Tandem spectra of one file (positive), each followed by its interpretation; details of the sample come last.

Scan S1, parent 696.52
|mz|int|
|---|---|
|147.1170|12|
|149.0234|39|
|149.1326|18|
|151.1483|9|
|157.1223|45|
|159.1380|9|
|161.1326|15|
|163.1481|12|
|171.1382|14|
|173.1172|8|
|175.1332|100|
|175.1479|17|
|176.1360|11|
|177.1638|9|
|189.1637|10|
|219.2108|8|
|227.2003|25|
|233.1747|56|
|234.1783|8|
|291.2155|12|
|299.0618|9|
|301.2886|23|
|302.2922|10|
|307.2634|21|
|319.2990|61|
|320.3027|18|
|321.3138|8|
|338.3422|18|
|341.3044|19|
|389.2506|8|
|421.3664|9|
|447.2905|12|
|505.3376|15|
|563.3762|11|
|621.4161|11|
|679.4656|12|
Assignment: Low-mass fragments fit 161.1326 C12H17+, 151.1483 C11H19+, 149.1326 C11H17+, 147.1170 C11H15+. Observed at 2715 s.

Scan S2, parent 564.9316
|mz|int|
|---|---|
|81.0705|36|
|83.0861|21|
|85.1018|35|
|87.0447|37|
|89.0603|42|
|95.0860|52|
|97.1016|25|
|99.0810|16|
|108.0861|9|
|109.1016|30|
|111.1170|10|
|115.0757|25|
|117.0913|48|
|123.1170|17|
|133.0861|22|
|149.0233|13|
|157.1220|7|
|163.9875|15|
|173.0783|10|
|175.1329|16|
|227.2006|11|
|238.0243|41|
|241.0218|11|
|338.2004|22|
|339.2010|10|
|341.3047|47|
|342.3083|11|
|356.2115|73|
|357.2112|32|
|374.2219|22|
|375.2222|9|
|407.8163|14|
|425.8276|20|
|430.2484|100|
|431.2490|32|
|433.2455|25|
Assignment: Low-mass fragments fit 123.1170 C9H15+, 117.0913 C6H13O2+, 115.0757 C6H11O2+, 111.1170 C8H15+, 109.1016 C8H13+, 99.0810 C6H11O+, 97.1016 C7H13+, 95.0860 C7H11+, 89.0603 C4H9O2+, 87.0447 C4H7O2+, 85.1018 C6H13+, 83.0861 C6H11+, 81.0705 C6H9+. Possible markers: 89.0603 (polyethylene glycol unit). Observed at 2717 s.

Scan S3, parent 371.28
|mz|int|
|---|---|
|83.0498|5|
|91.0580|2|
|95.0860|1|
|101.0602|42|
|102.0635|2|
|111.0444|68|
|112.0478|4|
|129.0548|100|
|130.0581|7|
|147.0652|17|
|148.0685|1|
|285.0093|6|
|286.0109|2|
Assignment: Low-mass fragments fit 111.0444 C6H7O2+, 101.0602 C5H9O2+. Observed at 2721 s.

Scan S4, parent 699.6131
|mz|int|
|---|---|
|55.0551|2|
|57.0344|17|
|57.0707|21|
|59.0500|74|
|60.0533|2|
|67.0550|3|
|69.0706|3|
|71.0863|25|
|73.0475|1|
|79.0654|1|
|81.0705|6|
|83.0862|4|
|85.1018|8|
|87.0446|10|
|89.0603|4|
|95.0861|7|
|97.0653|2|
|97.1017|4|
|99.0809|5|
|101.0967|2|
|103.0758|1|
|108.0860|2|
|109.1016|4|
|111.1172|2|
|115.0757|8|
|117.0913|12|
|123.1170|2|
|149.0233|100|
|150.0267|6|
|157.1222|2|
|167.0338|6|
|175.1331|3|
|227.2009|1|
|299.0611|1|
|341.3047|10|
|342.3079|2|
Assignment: Low-mass fragments fit 117.0913 C6H13O2+, 115.0757 C6H11O2+, 95.0861 C7H11+, 87.0446 C4H7O2+, 85.1018 C6H13+, 81.0705 C6H9+, 71.0863 C5H11+, 59.0500 C3H7O+, 57.0707 C4H9+, 57.0344 C3H5O+. Observed at 2721 s.

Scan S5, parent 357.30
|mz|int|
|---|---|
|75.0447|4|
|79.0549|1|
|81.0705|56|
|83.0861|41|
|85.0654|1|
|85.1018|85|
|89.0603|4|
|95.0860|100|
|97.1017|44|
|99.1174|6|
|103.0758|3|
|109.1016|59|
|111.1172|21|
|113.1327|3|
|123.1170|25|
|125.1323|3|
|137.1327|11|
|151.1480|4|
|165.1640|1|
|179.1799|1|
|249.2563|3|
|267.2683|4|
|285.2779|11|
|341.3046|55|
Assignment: Low-mass fragments fit 137.1327 C10H17+, 123.1170 C9H15+, 111.1172 C8H15+, 109.1016 C8H13+, 99.1174 C7H15+, 97.1017 C7H13+, 95.0860 C7H11+, 85.1018 C6H13+, 83.0861 C6H11+, 81.0705 C6H9+. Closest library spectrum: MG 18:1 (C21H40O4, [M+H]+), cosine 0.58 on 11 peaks; too weak to name it. Observed at 2721 s.

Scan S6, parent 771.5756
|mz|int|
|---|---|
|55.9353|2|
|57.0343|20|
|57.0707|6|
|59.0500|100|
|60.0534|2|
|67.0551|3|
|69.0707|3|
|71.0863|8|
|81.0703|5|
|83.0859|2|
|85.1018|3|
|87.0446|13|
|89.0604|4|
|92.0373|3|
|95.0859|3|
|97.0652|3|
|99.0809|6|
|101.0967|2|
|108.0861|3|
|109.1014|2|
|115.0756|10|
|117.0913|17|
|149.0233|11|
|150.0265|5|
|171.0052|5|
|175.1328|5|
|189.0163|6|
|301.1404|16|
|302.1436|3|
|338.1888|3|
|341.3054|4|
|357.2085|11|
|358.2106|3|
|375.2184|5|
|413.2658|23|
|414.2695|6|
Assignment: Low-mass fragments fit 117.0913 C6H13O2+, 115.0756 C6H11O2+, 99.0809 C6H11O+, 87.0446 C4H7O2+, 81.0703 C6H9+, 71.0863 C5H11+, 59.0500 C3H7O+, 57.0707 C4H9+, 57.0343 C3H5O+. Observed at 2721 s.

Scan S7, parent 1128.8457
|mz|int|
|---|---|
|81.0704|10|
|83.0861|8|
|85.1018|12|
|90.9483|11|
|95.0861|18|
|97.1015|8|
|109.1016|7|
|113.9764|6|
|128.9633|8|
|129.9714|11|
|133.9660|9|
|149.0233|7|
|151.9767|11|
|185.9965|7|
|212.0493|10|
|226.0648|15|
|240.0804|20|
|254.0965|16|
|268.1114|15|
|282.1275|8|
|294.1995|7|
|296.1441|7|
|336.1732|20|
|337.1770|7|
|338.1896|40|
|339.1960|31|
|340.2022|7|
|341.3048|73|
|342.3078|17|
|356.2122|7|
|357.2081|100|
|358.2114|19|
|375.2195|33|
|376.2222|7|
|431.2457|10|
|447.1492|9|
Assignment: Low-mass fragments fit 109.1016 C8H13+, 97.1015 C7H13+, 95.0861 C7H11+, 85.1018 C6H13+, 83.0861 C6H11+, 81.0704 C6H9+. Observed at 2721 s.

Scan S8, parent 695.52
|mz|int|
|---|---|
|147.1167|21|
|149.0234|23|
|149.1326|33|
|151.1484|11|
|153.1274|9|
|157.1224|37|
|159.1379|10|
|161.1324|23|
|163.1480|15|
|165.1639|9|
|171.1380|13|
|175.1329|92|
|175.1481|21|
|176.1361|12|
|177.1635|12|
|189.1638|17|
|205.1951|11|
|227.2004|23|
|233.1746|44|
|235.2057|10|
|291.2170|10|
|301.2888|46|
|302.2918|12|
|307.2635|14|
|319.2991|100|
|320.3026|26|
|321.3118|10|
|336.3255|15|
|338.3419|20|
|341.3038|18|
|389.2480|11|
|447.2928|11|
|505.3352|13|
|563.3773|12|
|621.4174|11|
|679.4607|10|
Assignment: Low-mass fragments fit 165.1639 C12H21+, 151.1484 C11H19+, 149.1326 C11H17+. Observed at 2722 s.

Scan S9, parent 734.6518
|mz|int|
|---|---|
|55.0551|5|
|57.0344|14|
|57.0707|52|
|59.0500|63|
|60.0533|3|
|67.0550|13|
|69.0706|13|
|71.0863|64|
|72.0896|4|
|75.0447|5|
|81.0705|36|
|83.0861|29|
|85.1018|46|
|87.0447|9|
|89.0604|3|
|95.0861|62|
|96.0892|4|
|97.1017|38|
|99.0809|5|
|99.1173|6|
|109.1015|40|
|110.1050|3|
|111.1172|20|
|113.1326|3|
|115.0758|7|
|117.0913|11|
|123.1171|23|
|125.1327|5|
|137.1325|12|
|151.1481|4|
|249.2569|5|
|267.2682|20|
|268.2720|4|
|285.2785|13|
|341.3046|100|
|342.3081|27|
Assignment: Low-mass fragments fit 137.1325 C10H17+, 123.1171 C9H15+, 117.0913 C6H13O2+, 115.0758 C6H11O2+, 111.1172 C8H15+, 109.1015 C8H13+, 99.1173 C7H15+, 97.1017 C7H13+, 95.0861 C7H11+, 87.0447 C4H7O2+, 85.1018 C6H13+, 83.0861 C6H11+, 81.0705 C6H9+, 71.0863 C5H11+, 69.0706 C5H9+, 67.0550 C5H7+, 59.0500 C3H7O+, 57.0707 C4H9+, 57.0344 C3H5O+, 55.0551 C4H7+. Observed at 2722 s.

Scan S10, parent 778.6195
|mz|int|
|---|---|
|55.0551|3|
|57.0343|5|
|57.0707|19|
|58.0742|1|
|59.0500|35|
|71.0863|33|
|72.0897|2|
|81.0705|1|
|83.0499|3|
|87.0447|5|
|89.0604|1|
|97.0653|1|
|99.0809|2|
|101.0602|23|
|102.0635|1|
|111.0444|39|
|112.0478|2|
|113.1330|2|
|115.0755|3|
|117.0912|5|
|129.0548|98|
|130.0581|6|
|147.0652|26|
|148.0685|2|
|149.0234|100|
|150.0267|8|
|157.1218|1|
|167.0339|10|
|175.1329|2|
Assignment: Low-mass fragments fit 117.0912 C6H13O2+, 111.0444 C6H7O2+, 101.0602 C5H9O2+, 71.0863 C5H11+, 59.0500 C3H7O+, 57.0707 C4H9+, 57.0343 C3H5O+. Observed at 2723 s.

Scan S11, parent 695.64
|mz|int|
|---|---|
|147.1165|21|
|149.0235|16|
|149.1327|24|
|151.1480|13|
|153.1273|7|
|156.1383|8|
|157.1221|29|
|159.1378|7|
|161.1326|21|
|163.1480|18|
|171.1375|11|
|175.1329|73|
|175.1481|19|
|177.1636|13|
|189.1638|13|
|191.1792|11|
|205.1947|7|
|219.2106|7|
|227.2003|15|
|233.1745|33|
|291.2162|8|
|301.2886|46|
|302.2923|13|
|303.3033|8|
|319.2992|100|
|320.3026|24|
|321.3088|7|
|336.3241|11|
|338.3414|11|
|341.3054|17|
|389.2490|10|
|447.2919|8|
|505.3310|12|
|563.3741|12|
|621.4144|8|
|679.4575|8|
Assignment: Low-mass fragments fit 161.1326 C12H17+, 149.1327 C11H17+. Observed at 2725 s.

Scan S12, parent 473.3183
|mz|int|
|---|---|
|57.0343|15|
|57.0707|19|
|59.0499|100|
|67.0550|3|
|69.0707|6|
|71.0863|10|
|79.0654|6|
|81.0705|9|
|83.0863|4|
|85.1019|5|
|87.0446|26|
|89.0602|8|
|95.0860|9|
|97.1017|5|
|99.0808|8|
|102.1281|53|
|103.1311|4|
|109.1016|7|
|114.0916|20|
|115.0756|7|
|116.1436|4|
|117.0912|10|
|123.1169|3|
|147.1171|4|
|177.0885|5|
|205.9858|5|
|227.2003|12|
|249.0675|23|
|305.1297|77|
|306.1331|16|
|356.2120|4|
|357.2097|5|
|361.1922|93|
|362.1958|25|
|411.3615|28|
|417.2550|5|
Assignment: Low-mass fragments fit 115.0756 C6H11O2+, 114.0916 C6H12NO+, 109.1016 C8H13+, 102.1281 C6H16N+, 99.0808 C6H11O+, 97.1017 C7H13+, 95.0860 C7H11+, 89.0602 C4H9O2+, 87.0446 C4H7O2+, 85.1019 C6H13+, 81.0705 C6H9+, 71.0863 C5H11+, 69.0707 C5H9+, 59.0499 C3H7O+, 57.0707 C4H9+, 57.0343 C3H5O+. Observed at 2726 s.

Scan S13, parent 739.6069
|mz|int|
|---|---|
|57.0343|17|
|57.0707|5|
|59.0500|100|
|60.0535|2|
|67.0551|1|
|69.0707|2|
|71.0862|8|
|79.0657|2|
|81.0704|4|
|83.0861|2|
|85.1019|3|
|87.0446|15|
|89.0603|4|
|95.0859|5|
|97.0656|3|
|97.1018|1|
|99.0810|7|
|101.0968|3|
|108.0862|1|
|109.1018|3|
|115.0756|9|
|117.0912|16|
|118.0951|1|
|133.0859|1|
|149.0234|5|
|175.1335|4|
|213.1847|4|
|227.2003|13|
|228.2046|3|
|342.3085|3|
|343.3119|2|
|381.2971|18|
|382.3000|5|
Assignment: Low-mass fragments fit 115.0756 C6H11O2+, 99.0810 C6H11O+, 87.0446 C4H7O2+, 71.0862 C5H11+, 59.0500 C3H7O+, 57.0343 C3H5O+. Observed at 2727 s.

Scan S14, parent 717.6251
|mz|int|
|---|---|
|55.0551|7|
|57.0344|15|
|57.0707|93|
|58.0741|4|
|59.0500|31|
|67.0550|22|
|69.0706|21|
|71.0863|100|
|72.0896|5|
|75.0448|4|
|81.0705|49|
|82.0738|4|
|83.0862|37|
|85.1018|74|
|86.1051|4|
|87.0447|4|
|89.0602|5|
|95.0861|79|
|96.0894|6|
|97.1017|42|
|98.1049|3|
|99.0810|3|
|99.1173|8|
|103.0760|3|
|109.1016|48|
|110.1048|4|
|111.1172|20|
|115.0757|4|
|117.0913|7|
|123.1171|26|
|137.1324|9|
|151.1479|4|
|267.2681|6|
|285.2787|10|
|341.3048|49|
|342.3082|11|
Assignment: Low-mass fragments fit 137.1324 C10H17+, 123.1171 C9H15+, 117.0913 C6H13O2+, 111.1172 C8H15+, 109.1016 C8H13+, 99.1173 C7H15+, 97.1017 C7H13+, 95.0861 C7H11+, 85.1018 C6H13+, 83.0862 C6H11+, 81.0705 C6H9+, 71.0863 C5H11+, 69.0706 C5H9+, 67.0550 C5H7+, 59.0500 C3H7O+, 57.0707 C4H9+, 57.0344 C3H5O+, 55.0551 C4H7+. Observed at 2728 s.

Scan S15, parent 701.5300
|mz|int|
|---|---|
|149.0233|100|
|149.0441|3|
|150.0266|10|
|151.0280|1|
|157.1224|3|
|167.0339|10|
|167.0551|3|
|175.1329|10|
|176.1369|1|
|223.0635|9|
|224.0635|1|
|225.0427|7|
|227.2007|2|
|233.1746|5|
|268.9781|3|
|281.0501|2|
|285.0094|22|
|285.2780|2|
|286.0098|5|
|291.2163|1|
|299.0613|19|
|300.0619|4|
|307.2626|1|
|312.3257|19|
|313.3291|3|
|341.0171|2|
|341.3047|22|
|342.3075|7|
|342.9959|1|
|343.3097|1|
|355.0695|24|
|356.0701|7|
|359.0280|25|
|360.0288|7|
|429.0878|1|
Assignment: Likely siloxane background ion. (p = 0.95). Observed at 2728 s.

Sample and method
Source: Theonella swinhoei
Instrument: Q Exactive
Preparation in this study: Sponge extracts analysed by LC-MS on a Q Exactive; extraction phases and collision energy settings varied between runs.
Data set: Theonella swinhoei (white chemotype)
